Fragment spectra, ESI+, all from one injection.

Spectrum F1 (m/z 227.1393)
Main peaks (25-100%): 227.138 [C11H19N2O3+ (precursor)]; 116.071 [C5H10NO2+]. Other peaks (0-25%): 70.066 [C4H8N+]; 137.107 [C8H13N2+ (C3H6O3 lost)]; 84.081 [C5H10N+]; 110.072; 84.045 [C4H6NO+]; 167.128; 181.096; 156.076; 209.127; 204.018; 221.982; 209.089; 96.045 [C5H6NO+]; 167.117; 97.048; 109.076 [C6H9N2+].
Assignment: Likely formula C11H18N2O3 ([M+H]+, ion C11H19N2O3+). This scan alone may not settle the call. (p = 0.79). Observed at 0.3 min.

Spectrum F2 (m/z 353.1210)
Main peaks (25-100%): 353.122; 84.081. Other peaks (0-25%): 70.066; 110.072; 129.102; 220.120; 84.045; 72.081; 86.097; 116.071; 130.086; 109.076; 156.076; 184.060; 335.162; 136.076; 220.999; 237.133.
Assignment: Low-mass fragments fit 156.076 C6H10N3O2+, 136.076 C8H10NO+, 129.102 C6H13N2O+, 116.071 C5H10NO2+, 110.072 C5H8N3+, 109.076 C6H9N2+, 86.097 C5H12N+, 84.081 C5H10N+, 84.045 C4H6NO+, 72.081 C4H10N+, 70.066 C4H8N+. Often a marker: 136.076 (tyrosine immonium), 110.072 (histidine immonium), 86.097 (leucine or isoleucine immonium); isomers are possible. No confident formula. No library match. Observed at 0.4 min.

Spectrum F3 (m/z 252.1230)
Main peaks (25-100%): 252.122 [C13H18NO4+ (precursor)]; 152.071 [C8H10NO2+]; 136.062. Other peaks (0-25%): 101.060 [C5H9O2+]; 84.081 [C5H10N+]; 55.055 [C4H7+]; 86.097 [C5H12N+]; 129.102; 83.050 [C5H7O+]; 72.081 [C4H10N+]; 70.066 [C4H8N+]; 74.060 [C3H8NO+]; 206.117 [C12H16NO2+ (CH2O2 lost)]; 110.071; 84.045 [C4H6NO+]; 234.114 [C13H16NO3+ (H2O lost)]; 56.050 [C3H6N+]; 130.086 [C6H12NO2+].
Assignment: Ion formula probably C13H18NO4+. (p = 0.78). Observed at 0.5 min.

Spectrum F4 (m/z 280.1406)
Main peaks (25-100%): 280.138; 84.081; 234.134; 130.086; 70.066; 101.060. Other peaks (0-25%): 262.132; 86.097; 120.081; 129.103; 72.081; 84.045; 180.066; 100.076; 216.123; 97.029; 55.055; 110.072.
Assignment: Mass differences fit H2O to 262.132. Low-mass fragments fit 130.086 C6H12NO2+, 129.103 C6H13N2O+, 120.081 C8H10N+, 110.072 C5H8N3+, 101.060 C5H9O2+, 100.076 C5H10NO+, 86.097 C5H12N+, 84.081 C5H10N+, 84.045 C4H6NO+, 72.081 C4H10N+, 70.066 C4H8N+, 55.055 C4H7+. Often a marker: 120.081 (phenylalanine immonium), 110.072 (histidine immonium), 86.097 (leucine or isoleucine immonium); isomers are possible. No confident formula. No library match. Observed at 0.4 min.

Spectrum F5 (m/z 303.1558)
Main peaks (25-100%): 303.155 [C13H23N2O6+ (precursor)]; 213.123 [C10H17N2O3+ (C3H6O3 lost)]. Other peaks (0-25%): 123.092 [C7H11N2+]; 84.081 [C5H10N+]; 129.102 [C6H13N2O+]; 70.066 [C4H8N+]; 158.081; 285.146; 130.086; 72.082; 195.113; 116.071; 84.960; 175.118; 234.961.
Assignment: Ion formula probably C13H23N2O6+. This scan alone may not settle the call. (p = 0.70). Observed at 0.3 min.
Structure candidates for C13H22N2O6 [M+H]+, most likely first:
- Palythinol, COC1=C(NC(C)CO)CC(O)(CO)CC1=NCC(=O)O, p=10%
- COC1=C(NCCO)CC(O)(CO)CC1=[N+](C)CC(=O)[O-], p=4%
- other, p=86%

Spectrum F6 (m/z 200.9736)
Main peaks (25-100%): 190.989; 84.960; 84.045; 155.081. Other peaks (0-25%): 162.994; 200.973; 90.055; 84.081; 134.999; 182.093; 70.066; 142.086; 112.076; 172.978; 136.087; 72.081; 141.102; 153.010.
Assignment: No confident formula. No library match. Observed at 0.3 min.

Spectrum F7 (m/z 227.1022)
Main peaks (25-100%): 70.066 [C4H8N+]; 227.103 [C10H15N2O4+ (precursor)]; 209.092 [C10H13N2O3+ (H2O lost)]; 181.097 [C9H13N2O2+ (CH2O2 lost)]; 116.071 [C5H10NO2+]; 84.045 [C4H6NO+]. Other peaks (0-25%): 209.127; 84.081 [C5H10N+]; 110.072; 109.076 [C6H9N2+]; 167.082 [C8H11N2O2+ (C2H4O2 lost)]; 86.097 [C5H12N+]; 127.087 [C6H11N2O+]; 115.050 [C4H7N2O2+]; 163.087 [C9H11N2O+ (CH2O2 + H2O lost)]; 156.077; 98.060; 101.060.
Assignment: Likely Cyclo(Pro-Glu), O=C(O)CCC1NC(=O)C2CCCN2C1=O or a close isomer (C10H14N2O4, [M+H]+). Likely class: Carboxylic acids and derivatives. (p = 0.71). Observed at 0.5 min.
Structure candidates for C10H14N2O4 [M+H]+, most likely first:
- Cyclo(Pro-Glu), O=C(O)CCC1NC(=O)C2CCCN2C1=O, p=71%
- other, p=29%

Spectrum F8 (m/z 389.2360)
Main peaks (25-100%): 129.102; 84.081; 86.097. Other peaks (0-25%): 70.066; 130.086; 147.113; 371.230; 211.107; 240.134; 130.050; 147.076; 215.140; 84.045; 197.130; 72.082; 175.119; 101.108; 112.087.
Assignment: Low-mass fragments fit 147.113 C6H15N2O2+, 147.076 C5H11N2O3+, 130.086 C6H12NO2+, 130.050 C5H8NO3+, 129.102 C6H13N2O+, 101.108 C5H13N2+, 86.097 C5H12N+, 84.081 C5H10N+, 84.045 C4H6NO+, 72.082 C4H10N+, 70.066 C4H8N+. Often a marker: 86.097 (leucine or isoleucine immonium), 84.081 (lysine or pipecolate immonium), 70.066 (proline immonium); isomers are possible. No confident formula. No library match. Observed at 0.4 min.

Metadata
Species: Homo sapiens
MS platform: Q Exactive
Sample metadata: method: C18 reverse phase, ESI positive, Q Exactive; treatment: anti-inflammatory diet; material: feces; time: visit T1; extract: methanol-water (1:1); clinical group: rheumatoid arthritis
Project: Pilot Anti-inflammatory Diet in Rheumatoid Arthritis Patients with Active Disease
Tags: rheumatoid arthritis, diet
MassIVE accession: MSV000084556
